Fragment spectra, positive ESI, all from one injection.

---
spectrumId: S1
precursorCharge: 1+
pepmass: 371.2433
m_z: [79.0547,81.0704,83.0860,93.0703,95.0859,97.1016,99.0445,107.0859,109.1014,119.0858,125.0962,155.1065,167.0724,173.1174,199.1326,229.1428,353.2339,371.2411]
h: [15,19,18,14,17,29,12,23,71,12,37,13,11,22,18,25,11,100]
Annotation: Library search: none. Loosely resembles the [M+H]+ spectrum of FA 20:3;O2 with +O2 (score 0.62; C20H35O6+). Formula candidates: C20H35O6+ 0.85; C21H31N4O2+ 0.15. The first would be C20H34O6 as [M+H]+. If C20H35O6+: fragments: 229.1428 C12H21O4+, 199.1326 C11H19O3+, 173.1174 C9H17O3+, 155.1065 C9H15O2+, 119.0858 C9H11+, 109.1014 C8H13+, 107.0859 C8H11+, 99.0445 C5H7O2+, 97.1016 C7H13+, 95.0859 C7H11+, 93.0703 C7H9+, 83.0860 C6H11+, 81.0704 C6H9+, 79.0547 C6H7+. Precursor loses H2O to 353.2339. Elutes at 252 s.

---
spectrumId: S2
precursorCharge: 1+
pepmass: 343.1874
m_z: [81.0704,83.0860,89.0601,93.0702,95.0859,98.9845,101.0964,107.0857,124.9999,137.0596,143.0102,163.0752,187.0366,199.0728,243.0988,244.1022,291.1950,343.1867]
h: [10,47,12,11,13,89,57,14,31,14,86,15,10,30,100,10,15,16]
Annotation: [M+H]+ of C14H31O7P; best candidate, uncertain: bis(2-butoxyethyl) 2-hydroxyethyl phosphate, CCCCOCCOP(=O)(OCCO)OCCOCCCC. Elutes at 247 s.
Ranked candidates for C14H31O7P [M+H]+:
- bis(2-butoxyethyl) 2-hydroxyethyl phosphate, CCCCOCCOP(=O)(OCCO)OCCOCCCC 59%
- CCCCOCCOCCOP(=O)(O)OCCOCCCC (in silico) 5%
- other 36%
Peaks:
- 343.1867 C14H32O7P+ (precursor)
- 243.0988 C8H20O6P+
- 199.0728 C6H16O5P+
- 187.0366 C4H12O6P+
- 163.0752 C10H11O2+
- 143.0102 C2H8O5P+
- 137.0596 C8H9O2+
- 124.9999 C2H6O4P+
- 107.0857 C8H11+
- 101.0964 C6H13O+
- 98.9845 H4O4P+
- 95.0859 C7H11+
- 93.0702 C7H9+
- 89.0601 C4H9O2+
- 83.0860 C6H11+
- 81.0704 C6H9+

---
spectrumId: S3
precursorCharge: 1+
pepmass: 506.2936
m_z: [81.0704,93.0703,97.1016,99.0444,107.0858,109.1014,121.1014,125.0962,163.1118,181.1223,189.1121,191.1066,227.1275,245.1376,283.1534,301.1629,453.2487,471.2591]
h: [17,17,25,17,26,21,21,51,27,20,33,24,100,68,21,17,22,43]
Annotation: Best ion formula, uncertain: C24H44NO10+. Elutes at 246 s.
Peaks:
- 471.2591 C24H39O9+
- 453.2487 C24H37O8+
- 283.1534 C15H23O5+
- 245.1376 C12H21O5+
- 227.1275 C12H19O4+
- 191.1066 C12H15O2+
- 189.1121 C9H17O4+
- 181.1223 C11H17O2+
- 163.1118 C11H15O+
- 109.1014 C8H13+
- 107.0858 C8H11+
- 99.0444 C5H7O2+
- 97.1016 C7H13+
- 93.0703 C7H9+
- 81.0704 C6H9+

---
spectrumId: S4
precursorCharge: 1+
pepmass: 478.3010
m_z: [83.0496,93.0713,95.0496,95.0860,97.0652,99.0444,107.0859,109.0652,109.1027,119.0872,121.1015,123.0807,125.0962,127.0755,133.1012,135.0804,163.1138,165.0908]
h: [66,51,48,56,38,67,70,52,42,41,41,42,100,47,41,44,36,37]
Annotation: Best ion formula, uncertain: C23H44NO9+. Elutes at 242 s.
Peaks:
- 165.0908 C10H13O2+
- 133.1012 C10H13+
- 127.0755 C7H11O2+
- 109.0652 C7H9O+
- 107.0859 C8H11+
- 99.0444 C5H7O2+
- 97.0652 C6H9O+
- 95.0860 C7H11+
- 95.0496 C6H7O+
- 83.0496 C5H7O+

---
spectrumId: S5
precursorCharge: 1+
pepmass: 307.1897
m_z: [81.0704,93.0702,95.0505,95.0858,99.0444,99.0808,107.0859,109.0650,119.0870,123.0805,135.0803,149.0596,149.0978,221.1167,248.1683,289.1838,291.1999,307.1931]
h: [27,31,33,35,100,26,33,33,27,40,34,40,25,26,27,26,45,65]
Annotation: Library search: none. No confident formula. Fragments with one fitting formula: 109.0650 C7H9O+, 107.0859 C8H11+, 99.0808 C6H11O+, 99.0444 C5H7O2+, 95.0858 C7H11+, 93.0702 C7H9+, 81.0704 C6H9+. Elutes at 241 s.

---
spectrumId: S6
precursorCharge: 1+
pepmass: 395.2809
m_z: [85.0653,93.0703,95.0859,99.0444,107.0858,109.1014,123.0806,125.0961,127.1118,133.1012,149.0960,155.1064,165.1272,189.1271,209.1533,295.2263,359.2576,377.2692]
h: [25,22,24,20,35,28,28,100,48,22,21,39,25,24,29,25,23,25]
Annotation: Best ion formula, uncertain: C23H39O5+. A better scan would help confirm this. Elutes at 253 s.
Peaks:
- 377.2692 C23H37O4+
- 359.2576 C23H35O3+
- 295.2263 C18H31O3+
- 209.1533 C13H21O2+
- 189.1271 C13H17O+
- 165.1272 C11H17O+
- 155.1064 C9H15O2+
- 133.1012 C10H13+
- 127.1118 C8H15O+
- 109.1014 C8H13+
- 107.0858 C8H11+
- 99.0444 C5H7O2+
- 95.0859 C7H11+
- 93.0703 C7H9+
- 85.0653 C5H9O+

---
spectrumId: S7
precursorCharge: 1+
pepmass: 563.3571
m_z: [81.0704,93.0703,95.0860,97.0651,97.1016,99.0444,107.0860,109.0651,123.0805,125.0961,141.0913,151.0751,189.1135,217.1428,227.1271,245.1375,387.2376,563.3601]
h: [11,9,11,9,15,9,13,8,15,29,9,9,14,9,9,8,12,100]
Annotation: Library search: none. Formula candidates: C32H51O8+ 0.88. If C32H51O8+: main product ions: 387.2376 C20H35O7+, 245.1375 C12H21O5+, 227.1271 C12H19O4+, 217.1428 C11H21O4+, 151.0751 C9H11O2+, 141.0913 C8H13O2+, 109.0651 C7H9O+, 107.0860 C8H11+, 99.0444 C5H7O2+, 97.1016 C7H13+, 97.0651 C6H9O+, 95.0860 C7H11+, 93.0703 C7H9+, 81.0704 C6H9+. Elutes at 249 s.

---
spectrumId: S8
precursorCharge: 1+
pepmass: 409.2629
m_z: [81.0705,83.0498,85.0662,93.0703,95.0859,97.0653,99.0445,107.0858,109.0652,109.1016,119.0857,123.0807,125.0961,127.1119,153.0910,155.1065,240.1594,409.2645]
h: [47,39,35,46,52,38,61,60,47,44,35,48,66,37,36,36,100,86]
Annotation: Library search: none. No confident formula. Fragments with one fitting formula: 155.1065 C9H15O2+, 127.1119 C8H15O+, 119.0857 C9H11+, 109.1016 C8H13+, 109.0652 C7H9O+, 107.0858 C8H11+, 99.0445 C5H7O2+, 97.0653 C6H9O+, 95.0859 C7H11+, 93.0703 C7H9+, 83.0498 C5H7O+, 81.0705 C6H9+. Elutes at 248 s.

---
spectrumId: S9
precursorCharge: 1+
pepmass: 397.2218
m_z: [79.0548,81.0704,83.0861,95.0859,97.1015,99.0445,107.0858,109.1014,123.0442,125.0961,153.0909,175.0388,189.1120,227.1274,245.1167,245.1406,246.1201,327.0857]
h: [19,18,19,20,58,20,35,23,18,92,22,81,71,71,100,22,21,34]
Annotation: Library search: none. No confident formula. Fragments with one fitting formula: 123.0442 C7H7O2+, 109.1014 C8H13+, 107.0858 C8H11+, 99.0445 C5H7O2+, 97.1015 C7H13+, 95.0859 C7H11+, 83.0861 C6H11+, 81.0704 C6H9+, 79.0548 C6H7+. Elutes at 240 s.

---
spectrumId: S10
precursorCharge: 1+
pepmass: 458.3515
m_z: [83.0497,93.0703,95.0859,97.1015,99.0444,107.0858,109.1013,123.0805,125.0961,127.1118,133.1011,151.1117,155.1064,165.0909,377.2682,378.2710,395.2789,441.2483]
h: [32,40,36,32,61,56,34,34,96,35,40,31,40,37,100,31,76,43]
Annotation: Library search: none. No confident formula. Fragments with one fitting formula: 155.1064 C9H15O2+, 151.1117 C10H15O+, 133.1011 C10H13+, 127.1118 C8H15O+, 109.1013 C8H13+, 107.0858 C8H11+, 99.0444 C5H7O2+, 97.1015 C7H13+, 95.0859 C7H11+, 93.0703 C7H9+, 83.0497 C5H7O+. Elutes at 247 s.

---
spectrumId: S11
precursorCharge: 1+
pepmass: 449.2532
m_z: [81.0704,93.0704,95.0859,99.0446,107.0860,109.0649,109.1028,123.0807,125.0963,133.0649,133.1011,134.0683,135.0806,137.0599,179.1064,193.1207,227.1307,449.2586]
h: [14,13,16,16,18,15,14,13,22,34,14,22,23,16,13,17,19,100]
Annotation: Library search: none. No confident formula. Fragments with one fitting formula: 133.1011 C10H13+, 109.0649 C7H9O+, 107.0860 C8H11+, 99.0446 C5H7O2+, 95.0859 C7H11+, 93.0704 C7H9+, 81.0704 C6H9+. Elutes at 254 s.

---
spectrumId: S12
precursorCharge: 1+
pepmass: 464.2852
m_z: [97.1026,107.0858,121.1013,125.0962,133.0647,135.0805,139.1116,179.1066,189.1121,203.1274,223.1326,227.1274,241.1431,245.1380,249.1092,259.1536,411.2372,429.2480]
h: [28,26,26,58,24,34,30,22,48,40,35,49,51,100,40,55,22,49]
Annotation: Best ion formula, uncertain: C22H42NO9+. Elutes at 253 s.
Peaks:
- 429.2480 C22H37O8+
- 411.2372 C22H35O7+
- 259.1536 C13H23O5+
- 245.1380 C12H21O5+
- 241.1431 C13H21O4+
- 227.1274 C12H19O4+
- 223.1326 C13H19O3+
- 203.1274 C10H19O4+
- 189.1121 C9H17O4+
- 179.1066 C11H15O2+
- 139.1116 C9H15O+
- 133.0647 C9H9O+
- 107.0858 C8H11+

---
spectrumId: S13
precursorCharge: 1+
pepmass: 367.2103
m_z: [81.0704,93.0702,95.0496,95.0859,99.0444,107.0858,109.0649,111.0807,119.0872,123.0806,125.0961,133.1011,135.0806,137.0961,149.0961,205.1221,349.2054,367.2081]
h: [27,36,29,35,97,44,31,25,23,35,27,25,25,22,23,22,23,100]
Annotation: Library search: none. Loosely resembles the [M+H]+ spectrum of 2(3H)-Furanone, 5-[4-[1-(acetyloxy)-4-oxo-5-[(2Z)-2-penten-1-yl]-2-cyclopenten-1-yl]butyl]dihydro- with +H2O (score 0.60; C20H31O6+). Formula candidates: C20H31O6+ 0.41. Fragments with one fitting formula: 137.0961 C9H13O+, 133.1011 C10H13+, 111.0807 C7H11O+, 109.0649 C7H9O+, 107.0858 C8H11+, 99.0444 C5H7O2+, 95.0859 C7H11+, 95.0496 C6H7O+, 93.0702 C7H9+, 81.0704 C6H9+. Elutes at 242 s.

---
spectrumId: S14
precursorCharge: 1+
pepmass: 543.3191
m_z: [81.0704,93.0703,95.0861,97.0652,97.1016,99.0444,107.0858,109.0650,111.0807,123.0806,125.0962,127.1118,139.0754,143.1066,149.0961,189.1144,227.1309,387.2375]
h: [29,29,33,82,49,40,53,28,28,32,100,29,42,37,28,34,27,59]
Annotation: Best ion formula, uncertain: C28H47O10+. Elutes at 254 s.
Peaks:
- 387.2375 C20H35O7+
- 143.1066 C8H15O2+
- 139.0754 C8H11O2+
- 127.1118 C8H15O+
- 111.0807 C7H11O+
- 109.0650 C7H9O+
- 107.0858 C8H11+
- 99.0444 C5H7O2+
- 97.1016 C7H13+
- 97.0652 C6H9O+
- 95.0861 C7H11+
- 93.0703 C7H9+
- 81.0704 C6H9+

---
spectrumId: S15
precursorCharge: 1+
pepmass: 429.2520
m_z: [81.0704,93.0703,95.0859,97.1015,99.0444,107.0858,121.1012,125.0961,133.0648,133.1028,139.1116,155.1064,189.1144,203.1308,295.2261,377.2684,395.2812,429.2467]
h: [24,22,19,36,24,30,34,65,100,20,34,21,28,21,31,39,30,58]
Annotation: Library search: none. No confident formula. Fragments with one fitting formula: 155.1064 C9H15O2+, 139.1116 C9H15O+, 107.0858 C8H11+, 99.0444 C5H7O2+, 97.1015 C7H13+, 95.0859 C7H11+, 93.0703 C7H9+, 81.0704 C6H9+. Elutes at 252 s.

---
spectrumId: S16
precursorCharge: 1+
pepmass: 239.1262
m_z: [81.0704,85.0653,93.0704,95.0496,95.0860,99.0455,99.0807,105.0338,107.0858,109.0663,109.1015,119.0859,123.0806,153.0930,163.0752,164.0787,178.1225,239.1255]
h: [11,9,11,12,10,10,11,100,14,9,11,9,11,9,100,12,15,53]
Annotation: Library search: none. No confident formula. Fragments with one fitting formula: 119.0859 C9H11+, 109.1015 C8H13+, 107.0858 C8H11+, 99.0807 C6H11O+, 95.0860 C7H11+, 85.0653 C5H9O+, 81.0704 C6H9+. Elutes at 241 s.

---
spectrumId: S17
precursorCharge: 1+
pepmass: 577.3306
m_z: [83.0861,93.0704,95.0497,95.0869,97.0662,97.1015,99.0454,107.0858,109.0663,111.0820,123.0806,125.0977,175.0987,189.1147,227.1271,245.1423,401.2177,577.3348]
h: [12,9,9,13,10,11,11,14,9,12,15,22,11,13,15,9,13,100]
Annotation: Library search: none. No confident formula. Fragments with one fitting formula: 107.0858 C8H11+, 97.1015 C7H13+, 95.0497 C6H7O+, 93.0704 C7H9+, 83.0861 C6H11+. Elutes at 245 s.

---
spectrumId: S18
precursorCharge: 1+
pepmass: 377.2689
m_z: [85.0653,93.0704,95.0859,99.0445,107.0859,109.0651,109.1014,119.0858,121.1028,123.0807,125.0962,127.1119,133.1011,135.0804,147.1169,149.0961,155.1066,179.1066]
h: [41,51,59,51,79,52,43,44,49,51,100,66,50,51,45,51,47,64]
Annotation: Best ion formula, uncertain: C23H37O4+. A better scan would help confirm this. Elutes at 246 s.
Peaks:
- 179.1066 C11H15O2+
- 155.1066 C9H15O2+
- 147.1169 C11H15+
- 133.1011 C10H13+
- 127.1119 C8H15O+
- 119.0858 C9H11+
- 109.1014 C8H13+
- 109.0651 C7H9O+
- 107.0859 C8H11+
- 99.0445 C5H7O2+
- 95.0859 C7H11+
- 93.0704 C7H9+
- 85.0653 C5H9O+

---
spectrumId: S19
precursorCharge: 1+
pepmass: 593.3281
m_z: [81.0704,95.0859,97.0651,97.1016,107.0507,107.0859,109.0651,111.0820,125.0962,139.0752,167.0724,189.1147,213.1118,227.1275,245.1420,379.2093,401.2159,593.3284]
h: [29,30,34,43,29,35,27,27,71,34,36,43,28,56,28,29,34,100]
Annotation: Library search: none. No confident formula. Fragments with one fitting formula: 109.0651 C7H9O+, 107.0859 C8H11+, 97.1016 C7H13+, 97.0651 C6H9O+, 95.0859 C7H11+, 81.0704 C6H9+. Elutes at 250 s.

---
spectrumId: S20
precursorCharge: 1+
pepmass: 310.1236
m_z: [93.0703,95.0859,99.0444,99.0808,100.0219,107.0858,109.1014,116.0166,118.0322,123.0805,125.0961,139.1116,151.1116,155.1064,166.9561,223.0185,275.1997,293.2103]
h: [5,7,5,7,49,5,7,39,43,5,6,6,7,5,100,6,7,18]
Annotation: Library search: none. No confident formula. Fragments with one fitting formula: 151.1116 C10H15O+, 139.1116 C9H15O+, 109.1014 C8H13+, 107.0858 C8H11+, 99.0808 C6H11O+, 95.0859 C7H11+. Elutes at 250 s.

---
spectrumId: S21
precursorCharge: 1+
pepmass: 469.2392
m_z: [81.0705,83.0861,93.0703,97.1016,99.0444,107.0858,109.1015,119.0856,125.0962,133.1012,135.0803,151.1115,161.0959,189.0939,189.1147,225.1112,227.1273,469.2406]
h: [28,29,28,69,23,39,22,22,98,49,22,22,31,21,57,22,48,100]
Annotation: Best ion formula, uncertain: C22H38NaO9+. Elutes at 251 s.
Peaks:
- 469.2406 C22H38NaO9+ (precursor)
- 227.1273 C12H19O4+
- 225.1112 C12H17O4+
- 161.0959 C11H13O+
- 151.1115 C10H15O+
- 133.1012 C10H13+
- 119.0856 C9H11+
- 109.1015 C8H13+
- 107.0858 C8H11+
- 99.0444 C5H7O2+
- 97.1016 C7H13+
- 93.0703 C7H9+
- 83.0861 C6H11+
- 81.0705 C6H9+

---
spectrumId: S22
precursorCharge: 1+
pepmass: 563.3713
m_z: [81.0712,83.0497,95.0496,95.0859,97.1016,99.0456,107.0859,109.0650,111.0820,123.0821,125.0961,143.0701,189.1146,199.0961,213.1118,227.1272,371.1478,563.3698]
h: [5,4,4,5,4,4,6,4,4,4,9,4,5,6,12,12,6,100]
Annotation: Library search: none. No confident formula. Fragments with one fitting formula: 143.0701 C7H11O3+, 109.0650 C7H9O+, 107.0859 C8H11+, 97.1016 C7H13+, 95.0859 C7H11+, 95.0496 C6H7O+, 83.0497 C5H7O+. Elutes at 254 s.

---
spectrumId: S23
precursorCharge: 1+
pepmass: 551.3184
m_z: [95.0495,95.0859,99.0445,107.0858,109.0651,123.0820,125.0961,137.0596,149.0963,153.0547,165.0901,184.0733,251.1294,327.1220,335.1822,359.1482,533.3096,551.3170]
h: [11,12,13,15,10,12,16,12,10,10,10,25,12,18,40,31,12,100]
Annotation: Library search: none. No confident formula. Precursor loses H2O to 533.3096. Fragments with one fitting formula: 153.0547 C8H9O3+, 109.0651 C7H9O+, 107.0858 C8H11+, 99.0445 C5H7O2+, 95.0859 C7H11+, 95.0495 C6H7O+. Elutes at 245 s.

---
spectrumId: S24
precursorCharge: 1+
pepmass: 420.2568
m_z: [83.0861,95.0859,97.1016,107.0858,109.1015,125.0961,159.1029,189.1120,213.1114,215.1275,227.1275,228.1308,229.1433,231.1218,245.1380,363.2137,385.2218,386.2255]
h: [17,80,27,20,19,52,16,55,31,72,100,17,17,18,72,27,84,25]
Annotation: Best ion formula, uncertain: C20H38NO8+. Elutes at 241 s.
Peaks:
- 385.2218 C20H33O7+
- 245.1380 C12H21O5+
- 231.1218 C11H19O5+
- 229.1433 C12H21O4+
- 227.1275 C12H19O4+
- 215.1275 C11H19O4+
- 213.1114 C11H17O4+
- 189.1120 C9H17O4+
- 109.1015 C8H13+
- 107.0858 C8H11+
- 97.1016 C7H13+
- 95.0859 C7H11+
- 83.0861 C6H11+

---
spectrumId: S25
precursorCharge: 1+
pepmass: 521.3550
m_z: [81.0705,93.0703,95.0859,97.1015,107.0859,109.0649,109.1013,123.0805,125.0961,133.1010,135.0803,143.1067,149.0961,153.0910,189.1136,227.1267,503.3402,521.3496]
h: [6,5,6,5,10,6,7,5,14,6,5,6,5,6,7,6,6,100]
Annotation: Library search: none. No confident formula. Fragments with one fitting formula: 143.1067 C8H15O2+, 133.1010 C10H13+, 109.1013 C8H13+, 109.0649 C7H9O+, 107.0859 C8H11+, 97.1015 C7H13+, 95.0859 C7H11+, 93.0703 C7H9+, 81.0705 C6H9+. Elutes at 249 s.

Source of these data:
Organism listed for the study: Bike
Instrument: Q Exactive
Study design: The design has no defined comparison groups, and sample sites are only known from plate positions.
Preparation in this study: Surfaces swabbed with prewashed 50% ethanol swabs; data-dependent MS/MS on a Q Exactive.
Extract: 50% ethanol swab
Setting: bike and helmet surfaces
Material: swab of bike, helmet or lock surface
Dataset: Wide MS Course Human Habitat Group 1
MassIVE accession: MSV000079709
